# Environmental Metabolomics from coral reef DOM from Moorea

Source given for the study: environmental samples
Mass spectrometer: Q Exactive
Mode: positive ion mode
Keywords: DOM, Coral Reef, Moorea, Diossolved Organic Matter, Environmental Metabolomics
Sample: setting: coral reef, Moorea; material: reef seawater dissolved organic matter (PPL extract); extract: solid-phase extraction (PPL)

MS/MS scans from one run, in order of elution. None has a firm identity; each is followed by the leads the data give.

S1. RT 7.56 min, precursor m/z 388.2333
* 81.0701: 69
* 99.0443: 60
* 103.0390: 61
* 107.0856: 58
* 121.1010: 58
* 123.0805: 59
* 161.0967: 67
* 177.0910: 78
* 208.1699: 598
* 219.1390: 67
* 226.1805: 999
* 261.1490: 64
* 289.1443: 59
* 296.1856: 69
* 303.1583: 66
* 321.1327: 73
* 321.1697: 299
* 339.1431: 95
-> Low-mass fragments fit 123.0805 C8H11O+, 121.1010 C9H13+, 107.0856 C8H11+, 103.0390 C4H7O3+, 99.0443 C5H7O2+, 81.0701 C6H9+.

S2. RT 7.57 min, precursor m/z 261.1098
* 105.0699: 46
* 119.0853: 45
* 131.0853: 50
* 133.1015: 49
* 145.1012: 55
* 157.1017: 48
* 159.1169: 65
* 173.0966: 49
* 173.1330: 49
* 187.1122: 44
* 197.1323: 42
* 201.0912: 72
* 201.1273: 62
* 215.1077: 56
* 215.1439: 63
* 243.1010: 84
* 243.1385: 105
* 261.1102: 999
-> Low-mass fragments fit 159.1169 C12H15+, 145.1012 C11H13+, 133.1015 C10H13+, 131.0853 C10H11+, 119.0853 C9H11+, 105.0699 C8H9+.

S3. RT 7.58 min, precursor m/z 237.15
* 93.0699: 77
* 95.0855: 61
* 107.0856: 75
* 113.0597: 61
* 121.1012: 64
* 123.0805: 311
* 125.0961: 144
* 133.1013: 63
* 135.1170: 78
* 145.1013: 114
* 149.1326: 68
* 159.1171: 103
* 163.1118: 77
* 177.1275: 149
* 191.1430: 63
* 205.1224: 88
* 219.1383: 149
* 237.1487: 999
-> Low-mass fragments fit 163.1118 C11H15O+, 159.1171 C12H15+, 149.1326 C11H17+, 145.1013 C11H13+, 135.1170 C10H15+, 133.1013 C10H13+, 125.0961 C8H13O+, 123.0805 C8H11O+, 121.1012 C9H13+, 113.0597 C6H9O2+, 107.0856 C8H11+, 95.0855 C7H11+, 93.0699 C7H9+.

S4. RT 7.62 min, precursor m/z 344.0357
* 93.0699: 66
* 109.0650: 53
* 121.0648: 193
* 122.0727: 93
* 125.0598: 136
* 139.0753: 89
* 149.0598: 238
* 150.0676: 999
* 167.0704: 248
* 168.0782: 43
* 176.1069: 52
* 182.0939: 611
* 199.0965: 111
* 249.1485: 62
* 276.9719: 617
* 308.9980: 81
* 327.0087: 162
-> Low-mass fragments fit 125.0598 C7H9O2+, 121.0648 C8H9O+, 109.0650 C7H9O+, 93.0699 C7H9+.

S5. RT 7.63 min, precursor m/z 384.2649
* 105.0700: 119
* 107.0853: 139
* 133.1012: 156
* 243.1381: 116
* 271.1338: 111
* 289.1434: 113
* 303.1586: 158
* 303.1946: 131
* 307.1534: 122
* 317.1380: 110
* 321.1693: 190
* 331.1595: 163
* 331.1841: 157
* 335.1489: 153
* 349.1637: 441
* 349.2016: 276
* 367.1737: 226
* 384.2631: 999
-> Low-mass fragments fit 133.1012 C10H13+, 107.0853 C8H11+, 105.0700 C8H9+.

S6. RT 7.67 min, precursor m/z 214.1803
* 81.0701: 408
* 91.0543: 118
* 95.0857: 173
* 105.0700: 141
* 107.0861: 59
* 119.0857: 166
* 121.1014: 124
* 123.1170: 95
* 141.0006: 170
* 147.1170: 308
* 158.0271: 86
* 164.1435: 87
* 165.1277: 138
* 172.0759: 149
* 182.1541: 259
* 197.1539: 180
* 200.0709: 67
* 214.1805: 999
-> Low-mass fragments fit 123.1170 C9H15+, 95.0857 C7H11+, 81.0701 C6H9+.

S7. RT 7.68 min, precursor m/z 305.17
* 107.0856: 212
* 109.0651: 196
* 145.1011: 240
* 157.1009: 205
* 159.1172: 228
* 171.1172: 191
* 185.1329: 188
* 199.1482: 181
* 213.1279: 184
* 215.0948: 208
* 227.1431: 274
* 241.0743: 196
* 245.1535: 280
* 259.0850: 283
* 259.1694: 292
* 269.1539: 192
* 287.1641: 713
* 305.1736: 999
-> Reads as calcium adduct ion (CaC13H31NO2S+). (p = 0.54)

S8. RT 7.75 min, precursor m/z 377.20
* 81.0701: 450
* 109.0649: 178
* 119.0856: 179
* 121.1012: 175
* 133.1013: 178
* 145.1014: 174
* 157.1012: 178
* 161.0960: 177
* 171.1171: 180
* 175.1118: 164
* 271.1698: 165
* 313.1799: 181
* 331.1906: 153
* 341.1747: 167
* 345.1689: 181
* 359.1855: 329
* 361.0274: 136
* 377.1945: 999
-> Reads as calcium adduct ion (CaC17H36NO3Cl+). (p = 0.51)

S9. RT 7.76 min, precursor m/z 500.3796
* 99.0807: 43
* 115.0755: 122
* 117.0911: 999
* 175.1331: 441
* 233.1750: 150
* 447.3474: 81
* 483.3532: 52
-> Low-mass fragments fit 117.0911 C6H13O2+, 115.0755 C6H11O2+.

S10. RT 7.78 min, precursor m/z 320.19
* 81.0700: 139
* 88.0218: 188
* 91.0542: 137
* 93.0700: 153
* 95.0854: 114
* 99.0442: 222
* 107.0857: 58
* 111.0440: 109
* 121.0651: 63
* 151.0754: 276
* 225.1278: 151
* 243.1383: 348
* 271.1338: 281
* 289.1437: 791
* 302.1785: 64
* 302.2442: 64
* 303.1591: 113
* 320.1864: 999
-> Low-mass fragments fit 111.0440 C6H7O2+, 107.0857 C8H11+, 99.0442 C5H7O2+, 95.0854 C7H11+, 93.0700 C7H9+, 91.0542 C7H7+, 81.0700 C6H9+. Often a marker: 91.0542 (benzyl or tropylium); isomers are possible.

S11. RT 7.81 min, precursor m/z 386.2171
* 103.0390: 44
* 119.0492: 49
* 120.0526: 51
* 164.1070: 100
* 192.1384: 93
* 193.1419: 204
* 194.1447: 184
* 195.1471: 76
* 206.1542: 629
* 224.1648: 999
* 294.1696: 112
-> Low-mass fragments fit 164.1070 C10H14NO+.

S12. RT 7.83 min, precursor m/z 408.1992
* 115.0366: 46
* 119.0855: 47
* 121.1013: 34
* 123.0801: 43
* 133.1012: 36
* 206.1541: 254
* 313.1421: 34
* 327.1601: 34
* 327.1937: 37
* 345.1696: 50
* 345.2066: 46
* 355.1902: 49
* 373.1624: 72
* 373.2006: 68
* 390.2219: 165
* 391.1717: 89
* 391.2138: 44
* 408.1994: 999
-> Low-mass fragments fit 133.1012 C10H13+, 123.0801 C8H11O+, 121.1013 C9H13+, 119.0855 C9H11+.

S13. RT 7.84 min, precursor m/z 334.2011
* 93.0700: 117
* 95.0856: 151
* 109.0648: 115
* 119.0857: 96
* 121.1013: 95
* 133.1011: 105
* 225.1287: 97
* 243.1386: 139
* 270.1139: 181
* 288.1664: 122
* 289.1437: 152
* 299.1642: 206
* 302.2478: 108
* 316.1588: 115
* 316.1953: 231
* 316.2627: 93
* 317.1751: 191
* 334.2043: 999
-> Low-mass fragments fit 133.1011 C10H13+, 121.1013 C9H13+, 119.0857 C9H11+, 109.0648 C7H9O+, 95.0856 C7H11+, 93.0700 C7H9+.

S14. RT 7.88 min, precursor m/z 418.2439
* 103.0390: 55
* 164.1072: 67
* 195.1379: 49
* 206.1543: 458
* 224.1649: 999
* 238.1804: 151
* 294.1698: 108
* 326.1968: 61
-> Low-mass fragments fit 164.1072 C10H14NO+, 103.0390 C4H7O3+.

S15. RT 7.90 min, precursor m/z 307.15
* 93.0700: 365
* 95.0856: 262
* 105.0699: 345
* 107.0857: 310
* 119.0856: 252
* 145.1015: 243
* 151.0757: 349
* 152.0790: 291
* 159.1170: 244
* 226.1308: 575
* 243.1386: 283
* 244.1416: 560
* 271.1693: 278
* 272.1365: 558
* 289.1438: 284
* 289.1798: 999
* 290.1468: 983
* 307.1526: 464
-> Low-mass fragments fit 151.0757 C9H11O2+, 145.1015 C11H13+, 119.0856 C9H11+, 107.0857 C8H11+, 105.0699 C8H9+, 95.0856 C7H11+, 93.0700 C7H9+.

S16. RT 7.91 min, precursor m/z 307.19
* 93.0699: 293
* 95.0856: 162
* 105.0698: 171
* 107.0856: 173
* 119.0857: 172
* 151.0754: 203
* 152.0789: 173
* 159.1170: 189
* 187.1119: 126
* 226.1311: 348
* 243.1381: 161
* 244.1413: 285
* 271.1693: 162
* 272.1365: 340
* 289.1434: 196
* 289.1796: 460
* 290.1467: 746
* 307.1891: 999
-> Low-mass fragments fit 159.1170 C12H15+, 119.0857 C9H11+, 107.0856 C8H11+, 105.0698 C8H9+, 95.0856 C7H11+, 93.0699 C7H9+.

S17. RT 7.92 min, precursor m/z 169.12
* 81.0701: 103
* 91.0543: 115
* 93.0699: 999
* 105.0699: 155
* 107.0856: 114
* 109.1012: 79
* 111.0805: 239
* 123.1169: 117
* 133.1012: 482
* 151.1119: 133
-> Low-mass fragments fit 111.0805 C7H11O+, 93.0699 C7H9+.

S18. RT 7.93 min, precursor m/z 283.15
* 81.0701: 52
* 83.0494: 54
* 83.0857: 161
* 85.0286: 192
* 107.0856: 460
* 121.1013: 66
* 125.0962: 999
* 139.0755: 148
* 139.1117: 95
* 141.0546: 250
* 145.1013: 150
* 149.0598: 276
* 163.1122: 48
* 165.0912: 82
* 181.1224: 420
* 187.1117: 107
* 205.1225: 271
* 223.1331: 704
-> Low-mass fragments fit 145.1013 C11H13+, 139.1117 C9H15O+, 125.0962 C8H13O+, 121.1013 C9H13+, 107.0856 C8H11+, 85.0286 C4H5O2+, 83.0857 C6H11+, 83.0494 C5H7O+, 81.0701 C6H9+.

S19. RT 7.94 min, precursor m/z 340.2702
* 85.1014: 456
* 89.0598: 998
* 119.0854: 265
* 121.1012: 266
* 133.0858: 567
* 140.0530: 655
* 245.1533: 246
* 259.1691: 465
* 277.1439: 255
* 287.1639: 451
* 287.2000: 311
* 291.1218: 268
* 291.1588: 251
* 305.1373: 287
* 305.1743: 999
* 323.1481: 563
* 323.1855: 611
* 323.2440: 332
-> Low-mass fragments fit 133.0858 C6H13O3+, 121.1012 C9H13+, 119.0854 C9H11+, 89.0598 C4H9O2+, 85.1014 C6H13+. Often a marker: 133.0858 (polyethylene glycol unit), 89.0598 (polyethylene glycol unit); isomers are possible.

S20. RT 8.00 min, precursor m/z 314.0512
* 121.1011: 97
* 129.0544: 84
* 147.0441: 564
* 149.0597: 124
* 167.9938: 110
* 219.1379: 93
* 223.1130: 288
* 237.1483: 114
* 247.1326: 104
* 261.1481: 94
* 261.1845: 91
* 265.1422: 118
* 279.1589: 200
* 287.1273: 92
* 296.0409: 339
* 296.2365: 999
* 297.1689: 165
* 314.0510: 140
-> Low-mass fragments fit 129.0544 C6H9O3+.

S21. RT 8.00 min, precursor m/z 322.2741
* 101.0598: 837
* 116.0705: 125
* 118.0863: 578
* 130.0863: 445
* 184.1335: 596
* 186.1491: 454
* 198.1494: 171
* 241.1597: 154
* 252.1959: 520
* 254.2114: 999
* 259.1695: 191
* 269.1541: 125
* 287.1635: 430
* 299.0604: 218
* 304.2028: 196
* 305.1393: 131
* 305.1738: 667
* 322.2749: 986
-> Low-mass fragments fit 130.0863 C6H12NO2+, 118.0863 C5H12NO2+, 116.0705 C5H10NO2+, 101.0598 C5H9O2+.

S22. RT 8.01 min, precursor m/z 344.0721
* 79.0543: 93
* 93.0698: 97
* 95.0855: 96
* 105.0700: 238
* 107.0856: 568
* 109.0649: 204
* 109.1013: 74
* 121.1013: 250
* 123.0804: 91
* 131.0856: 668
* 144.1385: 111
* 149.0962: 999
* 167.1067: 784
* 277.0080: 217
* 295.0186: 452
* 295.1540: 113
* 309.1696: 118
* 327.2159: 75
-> Low-mass fragments fit 131.0856 C10H11+, 123.0804 C8H11O+, 121.1013 C9H13+, 109.1013 C8H13+, 109.0649 C7H9O+, 107.0856 C8H11+, 105.0700 C8H9+, 95.0855 C7H11+, 93.0698 C7H9+, 79.0543 C6H7+.

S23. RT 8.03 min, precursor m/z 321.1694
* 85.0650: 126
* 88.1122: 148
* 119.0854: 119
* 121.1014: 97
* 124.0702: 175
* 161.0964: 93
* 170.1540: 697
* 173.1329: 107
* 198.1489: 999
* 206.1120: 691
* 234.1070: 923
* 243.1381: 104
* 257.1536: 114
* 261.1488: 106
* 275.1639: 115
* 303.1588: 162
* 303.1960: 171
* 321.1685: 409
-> Low-mass fragments fit 173.1329 C13H17+, 170.1540 C10H20NO+, 121.1014 C9H13+, 119.0854 C9H11+, 88.1122 C5H14N+, 85.0650 C5H9O+.

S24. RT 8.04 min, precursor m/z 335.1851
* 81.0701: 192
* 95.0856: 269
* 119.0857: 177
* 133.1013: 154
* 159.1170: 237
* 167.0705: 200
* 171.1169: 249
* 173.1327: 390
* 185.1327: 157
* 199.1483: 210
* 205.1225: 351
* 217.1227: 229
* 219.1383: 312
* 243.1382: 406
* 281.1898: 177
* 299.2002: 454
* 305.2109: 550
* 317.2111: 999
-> Low-mass fragments fit 173.1327 C13H17+, 171.1169 C13H15+, 167.0705 C9H11O3+, 159.1170 C12H15+, 133.1013 C10H13+, 119.0857 C9H11+, 95.0856 C7H11+, 81.0701 C6H9+.

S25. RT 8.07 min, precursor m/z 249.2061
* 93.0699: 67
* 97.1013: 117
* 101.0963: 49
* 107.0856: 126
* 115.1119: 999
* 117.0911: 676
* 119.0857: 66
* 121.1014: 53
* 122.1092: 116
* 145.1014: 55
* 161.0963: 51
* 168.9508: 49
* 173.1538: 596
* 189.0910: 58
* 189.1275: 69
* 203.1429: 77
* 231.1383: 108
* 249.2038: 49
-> Low-mass fragments fit 173.1538 C10H21O2+, 117.0911 C6H13O2+, 115.1119 C7H15O+.
